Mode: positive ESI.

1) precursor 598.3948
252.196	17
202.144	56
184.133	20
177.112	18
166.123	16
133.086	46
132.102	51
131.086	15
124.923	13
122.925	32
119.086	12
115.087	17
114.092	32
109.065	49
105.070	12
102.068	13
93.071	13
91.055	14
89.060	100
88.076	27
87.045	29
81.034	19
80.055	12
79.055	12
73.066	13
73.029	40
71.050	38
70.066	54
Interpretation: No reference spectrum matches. No formula scored well. By mass alone: 166.123 C10H16NO+, 133.086 C6H13O3+, 132.102 C6H14NO2+, 131.086 C10H11+, 119.086 C9H11+, 115.087 C5H11N2O+, 114.092 C6H12NO+, 109.065 C7H9O+, 105.070 C8H9+, 93.071 C7H9+, 91.055 C7H7+, 89.060 C4H9O2+, 88.076 C4H10NO+, 87.045 C4H7O2+, 81.034 C5H5O+, 79.055 C6H7+. Often a marker: 133.086 (polyethylene glycol unit), 89.060 (polyethylene glycol unit); isomers are possible. RT 9.7 min.

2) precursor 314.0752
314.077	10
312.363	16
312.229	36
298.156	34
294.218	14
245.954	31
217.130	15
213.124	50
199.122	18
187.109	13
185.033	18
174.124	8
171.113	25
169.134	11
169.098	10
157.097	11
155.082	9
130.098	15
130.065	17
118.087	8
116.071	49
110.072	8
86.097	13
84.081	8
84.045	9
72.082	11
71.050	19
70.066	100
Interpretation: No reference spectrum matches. No formula scored well. Mass differences fit C5H7NO3 to 185.033. By mass alone: 174.124 C7H16N3O2+, 157.097 C7H13N2O2+, 155.082 C7H11N2O2+, 130.098 C5H12N3O+, 130.065 C9H8N+, 118.087 C5H12NO2+, 116.071 C5H10NO2+, 110.072 C5H8N3+, 86.097 C5H12N+, 84.081 C5H10N+. Often a marker: 130.065 (indole methylene); isomers are possible. RT 9.7 min.

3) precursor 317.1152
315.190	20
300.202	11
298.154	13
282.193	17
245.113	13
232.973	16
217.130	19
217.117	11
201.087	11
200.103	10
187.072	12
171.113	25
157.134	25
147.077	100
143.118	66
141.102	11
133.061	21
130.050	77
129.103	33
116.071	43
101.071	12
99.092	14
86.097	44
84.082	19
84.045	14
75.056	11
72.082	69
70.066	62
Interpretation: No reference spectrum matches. No formula scored well. By mass alone: 171.113 C8H15N2O2+, 157.134 C8H17N2O+, 147.077 C5H11N2O3+, 143.118 C7H15N2O+, 141.102 C7H13N2O+, 130.050 C5H8NO3+, 129.103 C6H13N2O+, 116.071 C5H10NO2+, 101.071 C4H9N2O+, 99.092 C5H11N2+, 86.097 C5H12N+, 84.045 C4H6NO+. Often a marker: 86.097 (leucine or isoleucine immonium); isomers are possible. RT 9.7 min.

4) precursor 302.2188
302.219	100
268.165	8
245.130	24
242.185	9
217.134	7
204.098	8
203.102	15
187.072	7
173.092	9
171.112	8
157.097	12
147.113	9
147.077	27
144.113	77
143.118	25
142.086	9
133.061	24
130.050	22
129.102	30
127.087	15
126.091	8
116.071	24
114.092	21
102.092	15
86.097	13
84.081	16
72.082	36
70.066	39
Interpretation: Ion C13H28N5O3+, likely [M+H]+ of C13H27N5O3; structure open. Confidence 0.75. RT 9.7 min.
Structure candidates for C13H27N5O3 [M+H]+, most likely first: CC(=O)NC(C(=O)NC(CO)CCCNC(=N)N)C(C)C (in silico) 0.15; not listed 0.85
Annotated peaks: 70.066 C4H8N+; 72.082 C4H10N+; 84.081 C5H10N+; 86.097 C5H12N+; 102.092 C5H12NO+; 114.092 C6H12NO+; 116.071 C5H10NO2+; 126.091 C7H12NO+; 127.087 C6H11N2O+; 129.102 C6H13N2O+; 130.050 C5H8NO3+; 133.061 C4H9N2O3+; 142.086 C7H12NO2+; 143.118 C7H15N2O+; 144.113 C6H14N3O+; 147.077 C5H11N2O3+; 147.113 C6H15N2O2+; 157.097 C7H13N2O2+; 171.112 C8H15N2O2+; 173.092 C7H13N2O3+; 302.219 C13H28N5O3+ (precursor)

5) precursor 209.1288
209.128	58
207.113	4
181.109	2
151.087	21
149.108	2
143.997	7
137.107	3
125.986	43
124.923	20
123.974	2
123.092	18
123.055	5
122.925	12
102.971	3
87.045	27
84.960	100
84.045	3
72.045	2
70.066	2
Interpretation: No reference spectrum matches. No formula scored well. By mass alone: 151.087 C8H11N2O+, 123.092 C7H11N2+, 123.055 C6H7N2O+, 87.045 C4H7O2+. RT 9.8 min.

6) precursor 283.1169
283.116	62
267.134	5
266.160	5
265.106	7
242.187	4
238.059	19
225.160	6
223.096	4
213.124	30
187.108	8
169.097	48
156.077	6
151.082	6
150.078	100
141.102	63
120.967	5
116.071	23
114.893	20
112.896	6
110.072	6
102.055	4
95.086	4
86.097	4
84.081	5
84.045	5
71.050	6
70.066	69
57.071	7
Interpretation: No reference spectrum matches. No formula scored well. Mass differences fit C2H7N to 238.059. By mass alone: 156.077 C6H10N3O2+, 150.078 C6H8N5+, 141.102 C7H13N2O+, 116.071 C5H10NO2+, 110.072 C5H8N3+, 84.081 C5H10N+, 84.045 C4H6NO+. RT 9.8 min.

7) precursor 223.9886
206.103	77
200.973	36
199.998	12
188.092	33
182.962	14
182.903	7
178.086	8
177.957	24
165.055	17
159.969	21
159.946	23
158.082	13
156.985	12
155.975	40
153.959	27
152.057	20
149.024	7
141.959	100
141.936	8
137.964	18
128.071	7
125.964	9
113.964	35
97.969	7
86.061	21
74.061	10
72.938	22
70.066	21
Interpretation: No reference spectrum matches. No formula scored well. RT 9.8 min.

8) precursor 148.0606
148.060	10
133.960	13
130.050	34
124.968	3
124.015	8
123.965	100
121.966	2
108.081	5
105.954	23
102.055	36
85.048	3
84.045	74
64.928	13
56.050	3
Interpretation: Best structure, with high confidence: glutamic acid, NC(CCC(=O)O)C(=O)O (C5H9NO4, [M+H]+). RT 9.8 min.

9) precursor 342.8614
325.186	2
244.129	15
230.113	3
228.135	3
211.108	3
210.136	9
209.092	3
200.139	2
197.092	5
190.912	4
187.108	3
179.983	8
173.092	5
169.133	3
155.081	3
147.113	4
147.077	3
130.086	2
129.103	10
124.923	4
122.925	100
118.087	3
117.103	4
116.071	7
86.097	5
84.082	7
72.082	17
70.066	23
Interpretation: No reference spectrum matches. No formula scored well. By mass alone: 129.103 C6H13N2O+, 116.071 C5H10NO2+. RT 9.8 min.

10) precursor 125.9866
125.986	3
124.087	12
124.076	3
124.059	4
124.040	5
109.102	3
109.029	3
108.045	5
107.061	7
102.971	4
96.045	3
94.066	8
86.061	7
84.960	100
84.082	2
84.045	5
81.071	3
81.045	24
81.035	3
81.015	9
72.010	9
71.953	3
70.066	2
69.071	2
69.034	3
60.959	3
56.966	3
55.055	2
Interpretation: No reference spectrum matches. No formula scored well. RT 9.8 min.

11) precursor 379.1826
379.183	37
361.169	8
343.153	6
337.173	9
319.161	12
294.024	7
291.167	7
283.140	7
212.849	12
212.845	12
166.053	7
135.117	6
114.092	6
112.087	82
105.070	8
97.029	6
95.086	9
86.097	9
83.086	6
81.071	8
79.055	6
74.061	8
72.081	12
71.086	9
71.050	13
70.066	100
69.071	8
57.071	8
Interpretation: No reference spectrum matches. No formula scored well. Mass differences fit C2H4O2 to 319.161. By mass alone: 135.117 C10H15+, 114.092 C6H12NO+, 112.087 C5H10N3+, 105.070 C8H9+, 97.029 C5H5O2+, 95.086 C7H11+, 86.097 C5H12N+, 81.071 C6H9+, 72.081 C4H10N+. RT 9.8 min.

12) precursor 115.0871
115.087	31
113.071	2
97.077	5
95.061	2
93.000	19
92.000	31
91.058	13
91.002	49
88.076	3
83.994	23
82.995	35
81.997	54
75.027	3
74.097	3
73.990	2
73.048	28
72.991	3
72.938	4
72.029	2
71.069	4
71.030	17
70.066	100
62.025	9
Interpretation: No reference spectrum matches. No formula scored well. Mass differences fit CH3NO to 70.066. By mass alone: 97.077 C5H9N2+. RT 9.8 min.

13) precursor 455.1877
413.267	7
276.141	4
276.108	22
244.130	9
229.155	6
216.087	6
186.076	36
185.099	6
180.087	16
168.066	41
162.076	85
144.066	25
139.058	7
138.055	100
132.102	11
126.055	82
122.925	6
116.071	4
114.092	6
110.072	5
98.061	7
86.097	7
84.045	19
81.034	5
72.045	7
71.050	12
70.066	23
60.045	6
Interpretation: Likely (NAG)(MUR)-None, CC(=O)NC1C(OC2C(CO)OC(O)C(N)C2OC(C)C(=O)O)OC(CO)C(O)C1O or a close isomer (C17H30N2O12, [M+H]+). Confidence 0.88. RT 9.9 min.
Annotated peaks: 60.045 C2H6NO+; 70.066 C4H8N+; 71.050 C4H7O+; 72.045 C3H6NO+; 81.034 C5H5O+; 84.045 C4H6NO+; 86.097 C5H12N+; 98.061 C5H8NO+; 114.092 C6H12NO+; 116.071 C5H10NO2+; 126.055 C6H8NO2+; 132.102 C6H14NO2+; 138.055 C7H8NO2+; 144.066 C6H10NO3+; 162.076 C6H12NO4+; 168.066 C8H10NO3+; 180.087 C6H14NO5+; 186.076 C8H12NO4+; 216.087 C9H14NO5+; 229.155 C11H21N2O3+; 276.108 C11H18NO7+

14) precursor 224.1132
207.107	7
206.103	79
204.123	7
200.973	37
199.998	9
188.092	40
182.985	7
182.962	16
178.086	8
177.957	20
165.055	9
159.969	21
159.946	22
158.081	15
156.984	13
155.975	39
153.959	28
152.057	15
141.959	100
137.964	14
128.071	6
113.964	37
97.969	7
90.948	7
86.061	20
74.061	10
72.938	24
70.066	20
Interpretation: Best ion formula, uncertain: C8H18NO6+. This spectrum alone may not be enough to confirm it. Some main peaks are unassigned, so the spectrum may be mixed. RT 9.9 min.

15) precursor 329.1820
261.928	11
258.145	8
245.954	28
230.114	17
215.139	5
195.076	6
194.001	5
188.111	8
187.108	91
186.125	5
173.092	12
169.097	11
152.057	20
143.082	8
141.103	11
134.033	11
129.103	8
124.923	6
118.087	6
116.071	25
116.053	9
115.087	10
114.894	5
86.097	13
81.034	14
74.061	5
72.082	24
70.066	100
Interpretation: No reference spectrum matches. No formula scored well. By mass alone: 173.092 C7H13N2O3+, 143.082 C6H11N2O2+, 141.103 C7H13N2O+, 129.103 C6H13N2O+, 118.087 C5H12NO2+, 116.071 C5H10NO2+, 115.087 C5H11N2O+, 86.097 C5H12N+, 81.034 C5H5O+. RT 9.9 min.

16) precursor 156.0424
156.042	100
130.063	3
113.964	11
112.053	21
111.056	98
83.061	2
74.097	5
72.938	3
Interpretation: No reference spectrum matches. No formula scored well. Mass differences fit CO2 to 112.053. RT 9.9 min.

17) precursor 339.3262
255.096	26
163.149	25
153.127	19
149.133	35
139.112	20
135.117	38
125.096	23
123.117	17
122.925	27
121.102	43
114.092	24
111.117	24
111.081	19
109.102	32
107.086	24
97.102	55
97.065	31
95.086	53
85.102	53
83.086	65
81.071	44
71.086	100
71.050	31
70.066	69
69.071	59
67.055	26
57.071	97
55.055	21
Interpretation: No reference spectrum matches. No formula scored well. By mass alone: 153.127 C10H17O+, 139.112 C9H15O+, 135.117 C10H15+, 125.096 C8H13O+, 123.117 C9H15+, 121.102 C9H13+, 114.092 C6H12NO+, 111.117 C8H15+, 111.081 C7H11O+, 109.102 C8H13+, 107.086 C8H11+, 97.102 C7H13+, 97.065 C6H9O+, 95.086 C7H11+, 85.102 C6H13+. RT 9.9 min.

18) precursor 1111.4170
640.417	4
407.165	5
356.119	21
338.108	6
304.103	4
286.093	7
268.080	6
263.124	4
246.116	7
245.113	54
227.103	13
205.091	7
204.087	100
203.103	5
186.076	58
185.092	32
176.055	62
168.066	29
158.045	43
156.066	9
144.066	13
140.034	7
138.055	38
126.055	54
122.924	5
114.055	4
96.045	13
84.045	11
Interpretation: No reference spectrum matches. No formula scored well. By mass alone: 168.066 C8H10NO3+, 156.066 C7H10NO3+, 144.066 C6H10NO3+, 138.055 C7H8NO2+, 126.055 C6H8NO2+, 96.045 C5H6NO+, 84.045 C4H6NO+. RT 9.9 min.

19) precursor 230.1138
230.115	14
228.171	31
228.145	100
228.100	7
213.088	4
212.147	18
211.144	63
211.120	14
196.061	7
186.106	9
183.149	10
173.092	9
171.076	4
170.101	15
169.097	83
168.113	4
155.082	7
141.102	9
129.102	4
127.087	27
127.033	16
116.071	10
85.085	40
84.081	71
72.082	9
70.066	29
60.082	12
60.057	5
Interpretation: Best ion formula, uncertain: C9H16N3O4+. This ion alone may not settle the call. RT 9.9 min.

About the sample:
Source: Streptomyces nojiriensis
MS platform: Q Exactive HF
Sample metadata: genotype: wild type; material: culture extract; genome: CP071139; strain: JCM 3382
Title: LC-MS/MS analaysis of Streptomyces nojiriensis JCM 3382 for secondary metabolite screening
